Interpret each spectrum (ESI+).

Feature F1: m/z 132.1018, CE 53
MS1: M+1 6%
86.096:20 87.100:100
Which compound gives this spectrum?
Ion formula C6H14NO2+; adduct and structure open. Possibly formed in the source. Some main peaks are unassigned, so the spectrum may be mixed. tR 8.5 min.

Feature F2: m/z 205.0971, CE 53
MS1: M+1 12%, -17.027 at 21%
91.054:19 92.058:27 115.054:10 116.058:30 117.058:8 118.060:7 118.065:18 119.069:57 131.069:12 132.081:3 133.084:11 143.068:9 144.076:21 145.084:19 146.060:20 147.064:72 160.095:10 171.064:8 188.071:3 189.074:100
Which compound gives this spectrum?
Ion formula C11H13N2O2+; adduct and structure open. Some main peaks are unassigned, so the spectrum may be mixed. tR 8.8 min.

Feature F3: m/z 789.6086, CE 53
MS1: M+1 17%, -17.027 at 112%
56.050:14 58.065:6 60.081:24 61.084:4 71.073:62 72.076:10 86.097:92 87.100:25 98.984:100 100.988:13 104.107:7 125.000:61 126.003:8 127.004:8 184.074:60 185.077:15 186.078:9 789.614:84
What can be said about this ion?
Tentative composition C43H86N2O8P+. tR 8.4 min.
Peaks: 56.050 C3H6N+; 58.065 C3H8N+; 60.081 C3H10N+; 86.097 C5H12N+; 98.984 H4O4P+; 104.107 C5H14NO+; 125.000 C2H6O4P+; 184.074 C5H15NO4P+; 789.614 C43H86N2O8P+ precursor

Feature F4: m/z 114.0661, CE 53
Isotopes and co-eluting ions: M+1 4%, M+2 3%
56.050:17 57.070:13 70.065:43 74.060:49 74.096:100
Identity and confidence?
Ion formula C4H8N3O+; adduct and structure open. This scan alone may not settle the call. Some main peaks are unassigned, so the spectrum may be mixed. tR 8.7 min.

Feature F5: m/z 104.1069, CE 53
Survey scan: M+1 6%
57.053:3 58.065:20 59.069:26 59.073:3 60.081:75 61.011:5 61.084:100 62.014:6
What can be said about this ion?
Choline, C[N+](C)(C)CCO; C5H14NO, [M]+. No standard was run. Some main peaks are unassigned, so the spectrum may be mixed. tR 9.1 min.

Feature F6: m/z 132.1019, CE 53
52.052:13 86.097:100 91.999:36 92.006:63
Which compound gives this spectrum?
Likely formula C6H13NO2 ([M+H]+, ion C6H14NO2+). tR 8.4 min.

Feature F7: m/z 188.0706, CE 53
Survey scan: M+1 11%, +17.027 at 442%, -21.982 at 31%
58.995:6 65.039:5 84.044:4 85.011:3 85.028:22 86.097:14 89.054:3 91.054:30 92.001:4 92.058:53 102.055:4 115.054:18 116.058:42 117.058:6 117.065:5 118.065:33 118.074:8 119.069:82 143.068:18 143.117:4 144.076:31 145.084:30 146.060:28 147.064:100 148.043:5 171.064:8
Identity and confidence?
Ion formula C11H10NO2+; adduct and structure open. Some main peaks are unassigned, so the spectrum may be mixed. tR 8.9 min.

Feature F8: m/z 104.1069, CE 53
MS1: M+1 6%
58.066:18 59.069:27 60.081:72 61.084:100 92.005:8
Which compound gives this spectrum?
Choline, C[N+](C)(C)CCO; C5H14NO, [M]+. No standard was run. Some main peaks are unassigned, so the spectrum may be mixed. tR 8.4 min.

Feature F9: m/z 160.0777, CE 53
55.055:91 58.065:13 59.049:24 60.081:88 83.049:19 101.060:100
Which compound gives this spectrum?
Fragments with one fitting formula: 83.049 C5H7O+, 60.081 C3H10N+, 59.049 C3H7O+, 58.065 C3H8N+, 55.055 C4H7+. The spectrum may be mixed. tR 7.9 min.

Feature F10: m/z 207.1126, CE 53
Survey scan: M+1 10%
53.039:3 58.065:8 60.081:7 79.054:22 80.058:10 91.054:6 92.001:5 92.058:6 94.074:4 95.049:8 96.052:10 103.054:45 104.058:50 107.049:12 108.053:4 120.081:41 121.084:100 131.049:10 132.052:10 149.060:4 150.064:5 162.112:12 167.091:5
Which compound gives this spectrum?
Likely formula C11H14N2O2 ([M+H]+, ion C11H15N2O2+). Likely class: Carboxylic acids and derivatives. Estimated probability 0.96. tR 8.0 min.
Peaks: 58.065 C3H8N+; 60.081 C3H10N+; 79.054 C6H7+; 91.054 C7H7+; 95.049 C6H7O+; 103.054 C8H7+; 107.049 C7H7O+; 120.081 C8H10N+; 131.049 C9H7O+; 149.060 C9H9O2+
Chance of each structure for C11H14N2O2 [M+H]+: CC(N)=NC(Cc1ccccc1)C(=O)O (in silico) (0.14); something else (0.86)

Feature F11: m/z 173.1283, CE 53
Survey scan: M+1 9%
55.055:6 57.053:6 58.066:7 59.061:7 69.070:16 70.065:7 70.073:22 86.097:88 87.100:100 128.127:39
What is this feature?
Likely formula C8H16N2O2 ([M+H]+, ion C8H17N2O2+). Some main peaks are unassigned, so the spectrum may be mixed. tR 8.0 min.

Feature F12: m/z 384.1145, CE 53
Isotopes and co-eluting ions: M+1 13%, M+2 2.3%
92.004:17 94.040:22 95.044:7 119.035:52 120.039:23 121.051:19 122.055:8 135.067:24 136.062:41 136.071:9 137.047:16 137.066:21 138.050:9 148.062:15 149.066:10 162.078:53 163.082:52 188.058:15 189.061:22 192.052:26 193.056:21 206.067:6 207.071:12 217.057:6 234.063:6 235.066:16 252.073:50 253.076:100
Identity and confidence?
Likely formula C14H17N5O8 ([M+H]+, ion C14H18N5O8+). This scan alone may not settle the call. Estimated probability 0.81. tR 8.2 min.
Peaks: 94.040 C4H4N3+; 119.035 C5H3N4+; 121.051 C5H5N4+; 135.067 C6H7N4+; 136.062 C5H6N5+; 137.047 C5H5N4O+; 148.062 C6H6N5+; 162.078 C7H8N5+; 188.058 C8H6N5O+; 192.052 C7H6N5O2+; 206.067 C8H8N5O2+; 217.057 C6H9N4O5+; 234.063 C9H8N5O3+; 252.073 C9H10N5O4+
Chance of each structure for C14H17N5O8 [M+H]+: S-N6-succinyladenosine, O=C(O)CC(Nc1ncnc2c1ncn2C1OC(CO)C(O)C1O)C(=O)O (0.25); something else (0.75)

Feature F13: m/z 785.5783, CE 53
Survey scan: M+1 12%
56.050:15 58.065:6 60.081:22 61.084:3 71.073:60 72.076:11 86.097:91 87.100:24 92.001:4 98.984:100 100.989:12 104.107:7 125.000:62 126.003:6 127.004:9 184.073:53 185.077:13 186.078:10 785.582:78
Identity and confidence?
Fragments with one fitting formula: 104.107 C5H14NO+, 86.097 C5H12N+, 60.081 C3H10N+, 58.065 C3H8N+, 56.050 C3H6N+. tR 8.1 min.

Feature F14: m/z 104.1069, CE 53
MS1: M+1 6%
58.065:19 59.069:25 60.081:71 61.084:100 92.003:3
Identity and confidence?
Choline, C[N+](C)(C)CCO; C5H14NO, [M]+. No standard was run. Some main peaks are unassigned, so the spectrum may be mixed. tR 8.7 min.

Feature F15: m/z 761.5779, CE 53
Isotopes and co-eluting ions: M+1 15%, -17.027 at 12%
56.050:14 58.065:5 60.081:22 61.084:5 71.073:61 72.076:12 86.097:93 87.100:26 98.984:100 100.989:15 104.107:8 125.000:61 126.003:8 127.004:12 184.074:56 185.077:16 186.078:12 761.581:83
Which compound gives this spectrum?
Fragments with one fitting formula: 104.107 C5H14NO+, 86.097 C5H12N+, 60.081 C3H10N+, 58.065 C3H8N+, 56.050 C3H6N+. tR 8.3 min.

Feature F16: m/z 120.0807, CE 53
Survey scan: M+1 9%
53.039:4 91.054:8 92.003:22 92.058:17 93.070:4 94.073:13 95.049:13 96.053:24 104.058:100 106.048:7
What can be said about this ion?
Ion formula C8H10N+; adduct and structure open. Possibly formed in the source. Some main peaks are unassigned, so the spectrum may be mixed. tR 8.3 min.

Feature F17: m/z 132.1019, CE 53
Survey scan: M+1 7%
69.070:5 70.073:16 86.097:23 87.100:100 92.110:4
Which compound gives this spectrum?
Likely formula C6H13NO2 ([M+H]+, ion C6H14NO2+). Some main peaks are unassigned, so the spectrum may be mixed. tR 8.8 min.

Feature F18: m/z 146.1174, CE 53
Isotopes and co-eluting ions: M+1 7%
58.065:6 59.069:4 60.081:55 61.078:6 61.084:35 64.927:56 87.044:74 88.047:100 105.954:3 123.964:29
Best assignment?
Ion formula C7H16NO2+; adduct and structure open. Some main peaks are unassigned, so the spectrum may be mixed. tR 8.7 min.

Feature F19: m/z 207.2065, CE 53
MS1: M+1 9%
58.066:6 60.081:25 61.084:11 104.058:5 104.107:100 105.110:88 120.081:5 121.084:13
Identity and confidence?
The ion at 104.107 would be the monomer if this is a proton-bound dimer. Fragments with one fitting formula: 104.107 C5H14NO+, 60.081 C3H10N+. Commonly read as 104.107 (choline), though other structures fit. tR 8.5 min.

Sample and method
Sample origin: Mus musculus
MS platform: Thermo Q Exactive Orbitrap
This injection: time: 4 h after injection; treatment: vehicle (saline); material: duodenum intestinal content; sample source: Intestinal content; chromatography: HILIC; Merck SeQuant ZIC-HILIC (150 x 2.1 mm, 5 µm)
Project: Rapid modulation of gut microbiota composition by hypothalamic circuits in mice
